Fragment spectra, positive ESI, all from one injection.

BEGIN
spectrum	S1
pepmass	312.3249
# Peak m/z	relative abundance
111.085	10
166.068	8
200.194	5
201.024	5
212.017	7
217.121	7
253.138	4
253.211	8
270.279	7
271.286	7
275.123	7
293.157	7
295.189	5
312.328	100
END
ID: Best ion formula, uncertain: C20H42NO+. This scan alone may not settle the call. Eluted at 8.5 min.

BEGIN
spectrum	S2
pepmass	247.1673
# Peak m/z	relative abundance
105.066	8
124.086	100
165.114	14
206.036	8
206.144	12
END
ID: Best ion formula, uncertain: C12H19N6+. This scan alone may not settle the call. Eluted at 8.2 min.
Fragment ions: 165.114 C8H13N4+ (C4H6N2 lost) | 124.086 C6H10N3+ (C6H9N3 lost)

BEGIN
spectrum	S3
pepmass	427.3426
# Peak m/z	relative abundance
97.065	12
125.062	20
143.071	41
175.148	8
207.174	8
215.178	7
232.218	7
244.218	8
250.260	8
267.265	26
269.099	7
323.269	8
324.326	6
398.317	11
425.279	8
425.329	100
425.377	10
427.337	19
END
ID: Best ion formula, uncertain: C25H47O5+. This scan alone may not settle the call. Eluted at 8.3 min.

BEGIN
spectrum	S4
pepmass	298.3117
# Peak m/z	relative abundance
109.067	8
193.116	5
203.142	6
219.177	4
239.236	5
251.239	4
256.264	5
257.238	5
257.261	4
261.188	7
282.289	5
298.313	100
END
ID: Best ion formula, uncertain: C19H40NO+. This scan alone may not settle the call. Eluted at 8.6 min.

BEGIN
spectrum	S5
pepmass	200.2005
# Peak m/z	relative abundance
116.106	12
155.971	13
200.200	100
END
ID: The ion is C12H26NO+. This scan alone may not settle the call. Eluted at 8.4 min.

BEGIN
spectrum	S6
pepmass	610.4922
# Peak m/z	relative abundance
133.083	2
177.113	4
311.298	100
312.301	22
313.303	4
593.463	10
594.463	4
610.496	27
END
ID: The ion is C32H68NO9+. Another ion of the same compound would help confirm this. Some main peaks are unassigned, so the spectrum may be mixed. Eluted at 8.2 min.

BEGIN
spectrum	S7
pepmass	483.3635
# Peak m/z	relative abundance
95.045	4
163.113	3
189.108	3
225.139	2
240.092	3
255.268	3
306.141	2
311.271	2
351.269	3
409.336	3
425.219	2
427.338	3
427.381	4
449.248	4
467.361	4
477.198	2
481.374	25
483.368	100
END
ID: Best ion formula, uncertain: C28H51O6+. This scan alone may not settle the call. Eluted at 8.3 min.

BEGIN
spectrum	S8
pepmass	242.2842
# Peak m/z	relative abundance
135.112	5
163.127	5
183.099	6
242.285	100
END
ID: The ion is C16H36N+. Eluted at 8.5 min.

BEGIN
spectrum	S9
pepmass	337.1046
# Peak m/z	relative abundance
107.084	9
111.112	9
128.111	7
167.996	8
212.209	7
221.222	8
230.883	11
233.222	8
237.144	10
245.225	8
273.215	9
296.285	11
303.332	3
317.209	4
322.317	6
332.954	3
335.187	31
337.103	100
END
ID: Best ion formula, uncertain: C18H18NaO5+. This scan alone may not settle the call. Eluted at 8.6 min.

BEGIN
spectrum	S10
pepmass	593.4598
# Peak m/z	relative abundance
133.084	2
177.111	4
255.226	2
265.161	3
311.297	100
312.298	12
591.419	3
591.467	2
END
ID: Best ion formula, uncertain: C32H65O9+. This scan alone may not settle the call. Eluted at 8.2 min.

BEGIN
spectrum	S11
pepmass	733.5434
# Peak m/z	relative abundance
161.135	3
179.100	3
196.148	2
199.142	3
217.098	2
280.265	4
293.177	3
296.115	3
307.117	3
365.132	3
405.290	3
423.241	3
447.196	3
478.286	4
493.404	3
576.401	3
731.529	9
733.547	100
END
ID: Best ion formula, uncertain: C38H78NaO11+. Another ion of the same compound would help confirm this. Eluted at 8.3 min.

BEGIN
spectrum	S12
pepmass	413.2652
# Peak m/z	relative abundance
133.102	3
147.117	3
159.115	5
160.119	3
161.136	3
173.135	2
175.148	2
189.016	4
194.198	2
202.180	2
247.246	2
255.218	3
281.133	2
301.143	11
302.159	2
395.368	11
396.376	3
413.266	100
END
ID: Best ion formula, uncertain: C24H38NaO4+. Eluted at 8.5 min.

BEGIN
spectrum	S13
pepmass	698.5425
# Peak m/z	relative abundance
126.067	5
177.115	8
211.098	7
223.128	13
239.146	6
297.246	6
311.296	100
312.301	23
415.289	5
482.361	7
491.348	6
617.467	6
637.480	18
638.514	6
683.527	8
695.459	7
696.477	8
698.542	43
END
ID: Best ion formula, uncertain: C36H76NO11+. Eluted at 8.2 min.
Fragment ions: 698.542 C36H76NO11+ precursor | 638.514 C34H72NO9+ (C2H4O2 lost) | 311.296 C20H39O2+ | 211.098 C11H15O4+
Chance of each structure for C36H72O11 [M+NH4]+: CCCCCCCCCCCCCCCCCC(=O)OCCOCCOCCOCCOCCOCCOCCOCCOCCO 0.44 | not listed 0.56

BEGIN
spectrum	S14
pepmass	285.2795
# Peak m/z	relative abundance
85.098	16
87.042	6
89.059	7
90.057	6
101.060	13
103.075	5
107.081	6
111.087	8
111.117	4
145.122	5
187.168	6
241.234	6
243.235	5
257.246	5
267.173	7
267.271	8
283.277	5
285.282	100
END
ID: Neutral losses: H2O to 267.271. By mass alone: 111.117 C8H15+, 89.059 C4H9O2+. Often a marker: 89.059 (polyethylene glycol unit); isomers are possible. Eluted at 8.2 min.

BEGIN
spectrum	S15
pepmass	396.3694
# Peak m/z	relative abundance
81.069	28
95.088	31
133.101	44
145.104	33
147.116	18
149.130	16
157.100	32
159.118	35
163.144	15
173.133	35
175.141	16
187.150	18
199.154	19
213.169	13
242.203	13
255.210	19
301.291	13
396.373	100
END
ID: Best ion formula, uncertain: C29H47+. The selected precursor is its M+1 isotope peak. Eluted at 8.5 min.

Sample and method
Species: Homo sapiens
Mass spectrometer: maXis
Preparation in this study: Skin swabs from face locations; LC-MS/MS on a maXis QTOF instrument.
Run details: time: day 14, 24 hours after use; treatment: Colgate facial cleanser; material: facial skin swab
Study: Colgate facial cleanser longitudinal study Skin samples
Tags: Facial cleanser, skin, temporal
